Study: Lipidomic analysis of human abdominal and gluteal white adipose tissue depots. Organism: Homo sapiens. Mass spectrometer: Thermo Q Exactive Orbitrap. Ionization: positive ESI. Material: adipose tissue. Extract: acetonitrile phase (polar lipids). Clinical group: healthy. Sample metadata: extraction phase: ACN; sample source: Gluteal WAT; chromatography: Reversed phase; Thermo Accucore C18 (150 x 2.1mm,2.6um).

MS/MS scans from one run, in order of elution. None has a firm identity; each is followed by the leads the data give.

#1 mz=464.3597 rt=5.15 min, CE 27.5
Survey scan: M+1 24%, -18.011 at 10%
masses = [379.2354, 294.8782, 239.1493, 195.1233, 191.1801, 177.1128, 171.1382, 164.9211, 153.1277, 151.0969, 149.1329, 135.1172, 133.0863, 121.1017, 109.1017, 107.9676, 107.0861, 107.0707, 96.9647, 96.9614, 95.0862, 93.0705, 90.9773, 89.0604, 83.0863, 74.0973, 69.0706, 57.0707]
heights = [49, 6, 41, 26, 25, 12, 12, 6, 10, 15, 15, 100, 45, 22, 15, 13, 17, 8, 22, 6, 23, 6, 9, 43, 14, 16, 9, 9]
assignment = ["", "", "C10H23O6+", "C8H19O5+", "C14H23+", "", "C10H19O2+", "", "C10H17O+", "C6H15O4+", "C11H17+", "C10H15+", "", "C9H13+", "C8H13+", "", "C8H11+", "C4H11O3+", "", "", "C7H11+", "C7H9+", "", "", "C6H11+", "", "C5H9+", "C4H9+"]
-> Best ion formula, uncertain: C24H50NO7+. The call may need more than this one scan. Confidence 0.81.
Chance of each structure for C24H46O7 [M+NH4]+: Tetraethylene glycol di(2-ethylhexanoate), CCCCC(CC)C(=O)OCCOCCOCCOCCOC(=O)C(CC)CCCC, p=0.48; 2-[2-[2-(2-octanoyloxyethoxy)ethoxy]ethoxy]ethyl octanoate, CCCCCCCC(=O)OCCOCCOCCOCCOC(=O)CCCCCCC, p=0.03; none of these, p=0.49

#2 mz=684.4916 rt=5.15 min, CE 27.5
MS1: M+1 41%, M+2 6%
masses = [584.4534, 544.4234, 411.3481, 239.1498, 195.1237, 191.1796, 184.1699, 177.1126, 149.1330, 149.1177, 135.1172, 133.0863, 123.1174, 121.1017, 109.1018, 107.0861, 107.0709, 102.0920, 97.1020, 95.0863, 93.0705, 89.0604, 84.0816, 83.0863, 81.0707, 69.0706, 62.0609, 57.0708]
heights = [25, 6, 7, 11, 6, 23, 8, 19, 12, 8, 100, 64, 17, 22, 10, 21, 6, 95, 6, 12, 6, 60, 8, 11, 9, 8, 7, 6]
assignment = ["C33H62NO7+", "", "", "C10H23O6+", "C8H19O5+", "C14H23+", "C11H22NO+", "C8H17O4+", "C11H17+", "C7H17O3+", "C10H15+", "C6H13O3+", "C9H15+", "C9H13+", "C8H13+", "C8H11+", "C4H11O3+", "", "C7H13+", "C7H11+", "C7H9+", "C4H9O2+", "", "C6H11+", "C6H9+", "C5H9+", "", "C4H9+"]
-> Best ion formula, uncertain: C34H70NO12+. Confidence 0.70.

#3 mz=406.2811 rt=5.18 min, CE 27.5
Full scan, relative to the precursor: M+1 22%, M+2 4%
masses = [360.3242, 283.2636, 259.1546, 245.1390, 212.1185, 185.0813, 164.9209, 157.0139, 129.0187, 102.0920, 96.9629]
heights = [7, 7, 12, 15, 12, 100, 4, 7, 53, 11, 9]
assignment = ["", "C18H35O2+", "C13H23O5+", "C12H21O5+", "", "C9H13O4+", "", "C6H5O5+", "C5H5O4+", "", ""]
-> Tentatively CCCCCCOC(=O)C(O)(CC(=O)OCCCC)CC(=O)OCCCC or a related isomer (C20H36O7, [M+NH4]+). Confidence 0.52.
Chance of each structure for C20H36O7 [M+NH4]+: CCCCCCOC(=O)C(O)(CC(=O)OCCCC)CC(=O)OCCCC, p=0.41; CCCCCCOC(=O)CC(O)(CC(=O)OCCCC)C(=O)OCCCC (in silico), p=0.07; none of these, p=0.52

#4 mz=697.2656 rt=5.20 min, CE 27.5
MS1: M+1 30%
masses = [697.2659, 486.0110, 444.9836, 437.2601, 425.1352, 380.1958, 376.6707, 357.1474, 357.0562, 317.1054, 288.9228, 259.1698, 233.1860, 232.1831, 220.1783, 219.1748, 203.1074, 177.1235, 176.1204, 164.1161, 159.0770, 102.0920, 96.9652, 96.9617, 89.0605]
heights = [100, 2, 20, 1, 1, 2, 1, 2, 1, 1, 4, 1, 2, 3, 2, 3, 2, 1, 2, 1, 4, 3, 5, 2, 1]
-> By mass alone: 159.0770 C6H11N2O3+, 102.0920 C5H12NO+, 89.0605 C4H9O2+. No formula scored well. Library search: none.

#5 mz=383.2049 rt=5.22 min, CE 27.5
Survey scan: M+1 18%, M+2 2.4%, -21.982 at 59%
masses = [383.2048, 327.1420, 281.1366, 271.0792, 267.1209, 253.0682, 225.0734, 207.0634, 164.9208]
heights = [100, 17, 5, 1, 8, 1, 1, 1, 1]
assignment = ["precursor", "C14H24NaO7+ (loss of C4H8)", "C13H22NaO5+", "C10H16NaO7+", "C12H20NaO5+", "C10H14NaO6+", "C9H14NaO5+", "C9H12NaO4+", ""]
-> Likely Tributyl citrate, CCCCOC(=O)CC(O)(CC(=O)OCCCC)C(=O)OCCCC (C18H32O7, [M+Na]+). Confidence 0.89.
Chance of each structure for C18H32O7 [M+Na]+: Tributyl citrate, CCCCOC(=O)CC(O)(CC(=O)OCCCC)C(=O)OCCCC, p=0.89; tris(2-methylpropyl) 2-hydroxypropane-1,2,3-tricarboxylate, CC(C)COC(=O)CC(O)(CC(=O)OCC(C)C)C(=O)OCC(C)C, p=0.06; none of these, p=0.05

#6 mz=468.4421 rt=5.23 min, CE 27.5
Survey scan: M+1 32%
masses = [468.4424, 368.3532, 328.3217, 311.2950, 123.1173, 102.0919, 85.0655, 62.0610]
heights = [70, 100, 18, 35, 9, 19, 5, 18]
assignment = ["precursor", "C23H46NO2+", "C20H42NO2+", "C20H39O2+", "C9H15+", "C5H12NO+", "C5H9O+", "C2H8NO+"]
-> Likely CCCCCCCCCCCCCCCCCC(=O)OCCN1C(C)(C)CC(O)CC1(C)C or a close isomer (C29H57NO3, [M+H]+). Confidence 0.71.
Chance of each structure for C29H57NO3 [M+H]+: CCCCCCCCCCCCCCCCCC(=O)OCCN1C(C)(C)CC(O)CC1(C)C, p=0.71; none of these, p=0.29

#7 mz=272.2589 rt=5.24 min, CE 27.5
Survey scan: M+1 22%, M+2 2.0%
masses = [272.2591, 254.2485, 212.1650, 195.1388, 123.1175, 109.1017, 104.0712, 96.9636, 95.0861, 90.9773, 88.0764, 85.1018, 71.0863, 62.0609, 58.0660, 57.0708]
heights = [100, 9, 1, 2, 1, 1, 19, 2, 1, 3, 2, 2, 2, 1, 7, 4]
assignment = ["precursor", "C16H32NO+ (loss of H2O)", "", "", "C9H15+", "C8H13+", "C4H10NO2+", "", "C7H11+", "", "C4H10NO+", "C6H13+", "C5H11+", "C2H8NO+", "C3H8N+", "C4H9+"]
-> Likely 2-(Dodecyldimethylammonio)acetate, CCCCCCCCCCCC[N+](C)(C)CC(=O)[O-] or a close isomer (C16H33NO2, [M+H]+). Confidence 0.72.
Chance of each structure for C16H33NO2 [M+H]+: 2-(Dodecyldimethylammonio)acetate, CCCCCCCCCCCC[N+](C)(C)CC(=O)[O-], p=0.72; none of these, p=0.28

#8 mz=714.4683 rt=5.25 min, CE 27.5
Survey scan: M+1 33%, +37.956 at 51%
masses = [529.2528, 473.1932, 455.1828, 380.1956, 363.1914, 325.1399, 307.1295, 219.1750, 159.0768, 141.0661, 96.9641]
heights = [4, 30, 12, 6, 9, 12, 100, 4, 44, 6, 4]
assignment = ["", "C24H29N2O8+", "", "", "", "C15H21N2O6+", "C15H19N2O5+", "C15H23O+ (piece *Cc1cc(C(C)(C)C)c(O)c(C(C)(C)C)c1)", "C6H11N2O3+", "C6H9N2O2+", ""]
-> Likely Antioxidant 697, CC(C)(C)c1cc(CCC(=O)OCCNC(=O)C(=O)NCCOC(=O)CCc2cc(C(C)(C)C)c(O)c(C(C)(C)C)c2)cc(C(C)(C)C)c1O (C40H60N2O8, [M+NH4]+). Likely class: Carboxylic acids and derivatives. Confidence 0.83.
Chance of each structure for C40H60N2O8 [M+NH4]+: Antioxidant 697, CC(C)(C)c1cc(CCC(=O)OCCNC(=O)C(=O)NCCOC(=O)CCc2cc(C(C)(C)C)c(O)c(C(C)(C)C)c2)cc(C(C)(C)C)c1O, p=0.83; none of these, p=0.17

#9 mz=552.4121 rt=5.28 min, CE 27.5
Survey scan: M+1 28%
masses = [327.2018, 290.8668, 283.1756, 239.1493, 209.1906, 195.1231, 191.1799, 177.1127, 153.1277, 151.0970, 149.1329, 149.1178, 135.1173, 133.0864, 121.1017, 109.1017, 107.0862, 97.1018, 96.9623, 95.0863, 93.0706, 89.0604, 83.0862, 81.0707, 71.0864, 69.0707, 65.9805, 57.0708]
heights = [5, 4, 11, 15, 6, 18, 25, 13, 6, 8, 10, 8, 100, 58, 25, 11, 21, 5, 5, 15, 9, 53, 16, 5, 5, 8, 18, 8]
assignment = ["C14H31O8+", "", "C12H27O7+", "C10H23O6+", "C14H25O+", "C8H19O5+", "C14H23+", "C8H17O4+", "C10H17O+", "C6H15O4+", "C11H17+", "C7H17O3+", "C10H15+", "C6H13O3+", "C9H13+", "C8H13+", "C8H11+", "C7H13+", "", "C7H11+", "C7H9+", "C4H9O2+", "C6H11+", "C6H9+", "C5H11+", "C5H9+", "", "C4H9+"]
-> Best ion formula, uncertain: C28H58NO9+. Confidence 0.64.

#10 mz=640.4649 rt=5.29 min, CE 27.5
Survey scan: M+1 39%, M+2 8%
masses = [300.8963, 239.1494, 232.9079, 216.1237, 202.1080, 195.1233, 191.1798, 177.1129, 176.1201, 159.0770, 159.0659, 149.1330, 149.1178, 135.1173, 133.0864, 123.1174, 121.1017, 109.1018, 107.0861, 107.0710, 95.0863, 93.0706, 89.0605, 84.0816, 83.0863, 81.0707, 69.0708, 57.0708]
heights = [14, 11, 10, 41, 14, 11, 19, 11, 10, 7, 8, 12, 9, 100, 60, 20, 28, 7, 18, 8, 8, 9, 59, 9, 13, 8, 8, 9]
assignment = ["", "C10H23O6+", "", "C10H18NO4+", "C9H16NO4+", "C8H19O5+", "C14H23+", "C8H17O4+", "", "", "C7H11O4+", "C11H17+", "C7H17O3+", "C10H15+", "C6H13O3+", "C9H15+", "C9H13+", "C8H13+", "C8H11+", "C4H11O3+", "C7H11+", "C7H9+", "C4H9O2+", "", "C6H11+", "C6H9+", "C5H9+", "C4H9+"]
-> Best ion formula, uncertain: C32H66NO11+. The call may need more than this one scan. Confidence 0.79.

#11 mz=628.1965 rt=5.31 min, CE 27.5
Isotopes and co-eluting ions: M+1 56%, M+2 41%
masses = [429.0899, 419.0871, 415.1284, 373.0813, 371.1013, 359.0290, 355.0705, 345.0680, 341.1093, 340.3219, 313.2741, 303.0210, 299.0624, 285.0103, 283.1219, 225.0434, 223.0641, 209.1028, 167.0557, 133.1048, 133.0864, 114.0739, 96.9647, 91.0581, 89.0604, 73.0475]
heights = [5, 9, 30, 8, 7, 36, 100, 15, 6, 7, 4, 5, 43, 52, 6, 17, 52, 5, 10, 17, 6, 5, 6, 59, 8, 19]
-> Likely siloxane background ion. Confidence 0.95.

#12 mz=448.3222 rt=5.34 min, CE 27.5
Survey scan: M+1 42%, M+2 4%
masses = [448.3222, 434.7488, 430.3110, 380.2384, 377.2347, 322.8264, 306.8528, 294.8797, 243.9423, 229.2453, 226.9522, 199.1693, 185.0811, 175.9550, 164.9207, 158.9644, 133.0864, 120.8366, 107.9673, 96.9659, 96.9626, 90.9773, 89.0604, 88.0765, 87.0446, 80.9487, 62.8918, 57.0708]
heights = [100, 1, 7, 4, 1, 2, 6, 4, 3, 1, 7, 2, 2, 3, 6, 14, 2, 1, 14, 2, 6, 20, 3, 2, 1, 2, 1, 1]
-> Mass differences fit H2O to 430.3110. By mass alone: 133.0864 C6H13O3+, 89.0604 C4H9O2+, 88.0765 C4H10NO+, 87.0446 C4H7O2+. Commonly read as 89.0604 (polyethylene glycol unit), though other structures fit. No formula scored well. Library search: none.

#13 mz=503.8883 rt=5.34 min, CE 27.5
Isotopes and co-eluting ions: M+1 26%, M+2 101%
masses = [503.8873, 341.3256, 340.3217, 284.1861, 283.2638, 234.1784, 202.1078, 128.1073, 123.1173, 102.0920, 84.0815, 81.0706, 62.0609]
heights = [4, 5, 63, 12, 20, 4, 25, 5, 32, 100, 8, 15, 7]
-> Likely multiply charged ion. This ion alone may not settle the call. Confidence 0.90.

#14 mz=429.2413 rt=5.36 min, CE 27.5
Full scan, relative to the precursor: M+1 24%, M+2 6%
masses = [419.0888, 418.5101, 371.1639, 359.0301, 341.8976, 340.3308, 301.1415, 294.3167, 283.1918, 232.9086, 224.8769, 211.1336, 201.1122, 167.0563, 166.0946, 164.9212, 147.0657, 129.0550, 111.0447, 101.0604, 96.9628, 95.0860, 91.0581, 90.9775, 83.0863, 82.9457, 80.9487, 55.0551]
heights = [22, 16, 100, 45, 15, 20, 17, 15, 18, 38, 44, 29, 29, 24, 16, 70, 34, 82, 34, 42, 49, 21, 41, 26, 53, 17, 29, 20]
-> Probably not a sample metabolite as such: magnesium adduct ion, MgC14H37N4O9+. Confidence 0.59.

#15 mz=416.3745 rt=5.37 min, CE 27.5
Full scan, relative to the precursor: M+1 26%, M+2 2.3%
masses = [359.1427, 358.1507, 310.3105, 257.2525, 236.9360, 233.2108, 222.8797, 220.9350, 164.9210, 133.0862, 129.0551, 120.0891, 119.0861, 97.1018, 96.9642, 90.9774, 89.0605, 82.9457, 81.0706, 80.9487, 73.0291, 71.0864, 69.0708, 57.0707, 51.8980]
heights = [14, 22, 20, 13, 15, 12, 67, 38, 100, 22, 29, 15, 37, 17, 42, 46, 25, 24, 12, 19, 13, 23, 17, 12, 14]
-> Best ion formula, uncertain: C24H50NO4+. Much of the strong signal is not assigned to this ion.
